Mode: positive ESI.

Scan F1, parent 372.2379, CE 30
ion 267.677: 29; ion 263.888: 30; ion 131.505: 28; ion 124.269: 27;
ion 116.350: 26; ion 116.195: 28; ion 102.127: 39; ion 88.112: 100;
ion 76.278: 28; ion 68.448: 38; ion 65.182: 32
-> Ion formula probably C19H34NO6+. Some main peaks are unassigned, so the spectrum may be mixed. Eluted at 20.8 min.

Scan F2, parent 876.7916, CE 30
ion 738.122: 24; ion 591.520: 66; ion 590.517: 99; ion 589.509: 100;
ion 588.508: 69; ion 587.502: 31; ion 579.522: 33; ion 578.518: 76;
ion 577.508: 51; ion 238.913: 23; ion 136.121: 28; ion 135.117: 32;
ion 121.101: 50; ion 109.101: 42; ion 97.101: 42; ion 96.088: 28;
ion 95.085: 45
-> Ion formula probably C55H104NO6+. What was isolated is the M+2 isotope of that ion. Eluted at 20.8 min.

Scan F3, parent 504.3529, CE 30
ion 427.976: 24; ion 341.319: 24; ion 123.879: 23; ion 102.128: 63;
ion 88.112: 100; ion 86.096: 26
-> Ranked ion formulas (unconfirmed): C26H50NO8+ 0.68. Under C26H50NO8+: peaks explained: 341.319 C25H41+, 102.128 C6H16N+, 88.112 C5H14N+, 86.096 C5H12N+. Eluted at 21.0 min.

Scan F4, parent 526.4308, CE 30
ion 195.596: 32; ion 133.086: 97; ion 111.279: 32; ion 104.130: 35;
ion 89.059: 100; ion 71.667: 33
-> C27H60NO8+; most likely C27H56O8 as [M+NH4]+. No structure assigned. A better scan would help confirm this. Confidence 0.83. Eluted at 20.9 min.
Structure candidates for C27H56O8 [M+NH4]+, most likely first: CCCCCCCCCCCCCOCCOCCOCCOCCOCCOCCOCCO, p=21%; CCCCCCCCCCCC(C)OCCOCCOCCOCCOCCOCCOCCO (in silico), p=5%; not listed, p=74%

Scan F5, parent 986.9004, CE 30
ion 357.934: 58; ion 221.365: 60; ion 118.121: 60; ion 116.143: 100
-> Ion formula probably C63H118NO6+. What was isolated is the M+2 isotope of that ion. Eluted at 21.1 min.

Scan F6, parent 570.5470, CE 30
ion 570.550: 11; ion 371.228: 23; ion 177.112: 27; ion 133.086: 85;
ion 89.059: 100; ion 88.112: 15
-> Fragments with one fitting formula: 133.086 C6H13O3+, 89.059 C4H9O2+, 88.112 C5H14N+. Often a marker: 133.086 (polyethylene glycol unit), 89.059 (polyethylene glycol unit); isomers are possible. Eluted at 21.0 min.

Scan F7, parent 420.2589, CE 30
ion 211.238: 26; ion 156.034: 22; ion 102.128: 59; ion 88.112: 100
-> Ion formula probably C20H38NO8+. Confidence 0.68. The spectrum may be mixed. Eluted at 20.8 min.
Peaks: m/z 88.112 C5H14N+; m/z 102.128 C6H16N+

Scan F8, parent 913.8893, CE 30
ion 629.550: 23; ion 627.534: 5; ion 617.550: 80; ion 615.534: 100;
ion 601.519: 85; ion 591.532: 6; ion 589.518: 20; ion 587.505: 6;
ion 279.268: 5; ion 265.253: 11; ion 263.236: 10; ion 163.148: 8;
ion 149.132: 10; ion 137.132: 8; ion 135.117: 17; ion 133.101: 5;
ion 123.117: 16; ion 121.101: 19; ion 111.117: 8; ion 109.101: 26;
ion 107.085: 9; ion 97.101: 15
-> Fragments with one fitting formula: 163.148 C12H19+, 149.132 C11H17+, 137.132 C10H17+, 135.117 C10H15+, 123.117 C9H15+, 121.101 C9H13+, 111.117 C8H15+, 109.101 C8H13+, 107.085 C8H11+, 97.101 C7H13+. Eluted at 21.1 min.

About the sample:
Organism: Caenorhabditis elegans
Instrument: Thermo Orbitrap ID-X Tribrid
Run details: method: positive mode lipidomics, C18; medium: NGM plates with OP50, 51 mM NaCl; time: day 1 adult; genotype: osm-8(dr170) ptr-23(dr180) double mutant; material: whole worms (day 1 adults); chromatography: Reversed phase; Thermo Accucore Vanquish C18+ UHPLC (100 x 2.1mm, 1.5um)
Title: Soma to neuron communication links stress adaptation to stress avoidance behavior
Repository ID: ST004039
